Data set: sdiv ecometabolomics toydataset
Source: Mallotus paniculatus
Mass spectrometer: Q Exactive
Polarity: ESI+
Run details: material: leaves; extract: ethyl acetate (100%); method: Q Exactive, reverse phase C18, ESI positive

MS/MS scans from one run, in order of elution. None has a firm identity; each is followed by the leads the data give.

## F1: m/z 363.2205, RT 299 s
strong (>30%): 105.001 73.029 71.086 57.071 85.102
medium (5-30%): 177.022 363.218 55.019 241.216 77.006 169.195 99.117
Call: Best ion formula, uncertain: C18H35O5S+.
Structure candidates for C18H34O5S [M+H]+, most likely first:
  CCCCCCCCCCCCOC(=O)CCS(=O)CCC(=O)O (in silico): 0.17
  something else: 0.83
Assigned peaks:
  363.218 = C18H35O5S+ precursor
  241.216 = C15H29O2+
  177.022 = C6H9O4S+
  169.195 = C12H25+
  105.001 = C3H5O2S+
  99.117 = C7H15+
  85.102 = C6H13+
  77.006 = C2H5OS+
  73.029 = C3H5O2+
  71.086 = C5H11+
  57.071 = C4H9+
  55.019 = C3H3O+

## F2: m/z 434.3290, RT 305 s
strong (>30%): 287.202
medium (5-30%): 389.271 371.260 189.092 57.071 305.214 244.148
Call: Neutral losses: C2H7N to 389.271. Formula candidates: C26H44NO4+, score 0.27.

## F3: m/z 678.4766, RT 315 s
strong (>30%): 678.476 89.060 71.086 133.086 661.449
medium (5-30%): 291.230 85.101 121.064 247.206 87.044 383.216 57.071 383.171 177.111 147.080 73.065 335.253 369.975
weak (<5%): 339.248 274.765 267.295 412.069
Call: Tentatively CC(C)CCCCCCc1ccc(OCCOCCOCCOCCOCCOCCOCCOCCOCCOCCO)cc1 or a related isomer (C35H64O11, [M+NH4]+).
Structure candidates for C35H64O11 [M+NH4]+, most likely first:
  CCCCCCCCCc1ccc(OCCOCCOCCOCCOCCOCCOCCOCCOCCOCCO)cc1: 0.29
  CCCCCCC(C)(C)c1ccc(OCCOCCOCCOCCOCCOCCOCCOCCOCCOCCO)cc1: 0.14
  CC(C)C(C)CC(C)(C)c1ccc(OCCOCCOCCOCCOCCOCCOCCOCCOCCOCCO)cc1: 0.06
  CC(C)CCCCCCc1ccc(OCCOCCOCCOCCOCCOCCOCCOCCOCCOCCO)cc1: 0.03
  something else: 0.48
Assigned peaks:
  678.476 = C35H68NO11+ precursor
  247.206 = C17H27O+
  147.080 = C10H11O+
  133.086 = C6H13O3+
  121.064 = C8H9O+
  89.060 = C4H9O2+
  87.044 = C4H7O2+
  85.101 = C6H13+
  73.065 = C4H9O+
  71.086 = C5H11+
  57.071 = C4H9+

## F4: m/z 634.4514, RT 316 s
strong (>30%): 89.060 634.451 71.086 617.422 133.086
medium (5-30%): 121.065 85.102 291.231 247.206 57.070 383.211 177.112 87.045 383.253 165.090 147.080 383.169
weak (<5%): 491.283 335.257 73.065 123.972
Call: Tentatively Nonoxynol-9, CCCCCCCCCc1ccc(OCCOCCOCCOCCOCCOCCOCCOCCOCCO)cc1 (C33H60O10, [M+NH4]+).
Structure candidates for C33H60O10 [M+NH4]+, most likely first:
  Nonoxynol-9, CCCCCCCCCc1ccc(OCCOCCOCCOCCOCCOCCOCCOCCOCCO)cc1: 0.53
  CCCCCCC(C)(C)c1ccc(OCCOCCOCCOCCOCCOCCOCCOCCOCCO)cc1: 0.08
  CCC(C)CC(C)(CC)c1ccc(OCCOCCOCCOCCOCCOCCOCCOCCOCCO)cc1: 0.06
  CCC(C)CCC(CC)c1ccc(OCCOCCOCCOCCOCCOCCOCCOCCOCCO)cc1: 0.06
  something else: 0.27
Assigned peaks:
  634.451 = C33H64NO10+ precursor
  291.231 = C19H31O2+
  247.206 = C17H27O+
  177.112 = C8H17O4+
  147.080 = C10H11O+
  133.086 = C6H13O3+
  121.065 = C8H9O+
  89.060 = C4H9O2+
  87.045 = C4H7O2+
  85.102 = C6H13+
  73.065 = C4H9O+
  71.086 = C5H11+
  57.070 = C4H9+

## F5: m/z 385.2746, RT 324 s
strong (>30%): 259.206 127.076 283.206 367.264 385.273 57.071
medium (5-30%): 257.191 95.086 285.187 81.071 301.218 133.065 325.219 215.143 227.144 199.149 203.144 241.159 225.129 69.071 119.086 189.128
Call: The ion is C25H37O3+. A better scan would help confirm this.
Assigned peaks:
  385.273 = C25H37O3+ precursor
  367.264 = C25H35O2+ loss of H2O
  301.218 = C20H29O2+ loss of C5H8O
  285.187 = C19H25O2+
  283.206 = C20H27O+
  259.206 = C18H27O+
  257.191 = C18H25O+
  241.159 = C17H21O+
  227.144 = C16H19O+
  225.129 = C16H17O+
  215.143 = C15H19O+
  203.144 = C14H19O+
  199.149 = C15H19+
  189.128 = C13H17O+
  133.065 = C9H9O+
  127.076 = C7H11O2+
  119.086 = C9H11+
  95.086 = C7H11+
  81.071 = C6H9+
  69.071 = C5H9+
  57.071 = C4H9+

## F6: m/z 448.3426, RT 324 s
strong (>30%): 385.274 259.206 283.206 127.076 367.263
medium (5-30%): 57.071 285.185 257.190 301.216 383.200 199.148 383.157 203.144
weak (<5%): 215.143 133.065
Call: Best ion formula, uncertain: C27H46NO4+.
Assigned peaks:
  385.274 = C25H37O3+ loss of C2H9NO
  367.263 = C25H35O2+ loss of C2H11NO2
  301.216 = C20H29O2+
  259.206 = C18H27O+
  257.190 = C18H25O+
  215.143 = C15H19O+
  203.144 = C14H19O+
  199.148 = C15H19+
  133.065 = C9H9O+
  127.076 = C7H11O2+
  57.071 = C4H9+

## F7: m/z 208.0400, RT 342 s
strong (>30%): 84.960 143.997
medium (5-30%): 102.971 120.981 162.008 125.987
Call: Likely calcium adduct ion: CaC7H10N3O2+.

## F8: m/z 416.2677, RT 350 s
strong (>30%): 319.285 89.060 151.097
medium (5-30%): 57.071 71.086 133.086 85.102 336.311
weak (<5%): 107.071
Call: Tentatively 2-[2-(2-dodecoxyethoxy)ethoxy]ethyl hydrogen sulfate, CCCCCCCCCCCCOCCOCCOCCOS(=O)(=O)O or a related isomer (C18H38O7S, [M+NH4]+). Class: Organic sulfuric acids and derivatives.
Structure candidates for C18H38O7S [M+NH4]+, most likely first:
  2-[2-(2-dodecoxyethoxy)ethoxy]ethyl hydrogen sulfate, CCCCCCCCCCCCOCCOCCOCCOS(=O)(=O)O: 0.68
  something else: 0.32
Assigned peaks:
  319.285 = C18H39O4+ loss of H3NO3S
  151.097 = C6H15O4+
  133.086 = C6H13O3+
  107.071 = C4H11O3+
  89.060 = C4H9O2+
  85.102 = C6H13+
  71.086 = C5H11+
  57.071 = C4H9+
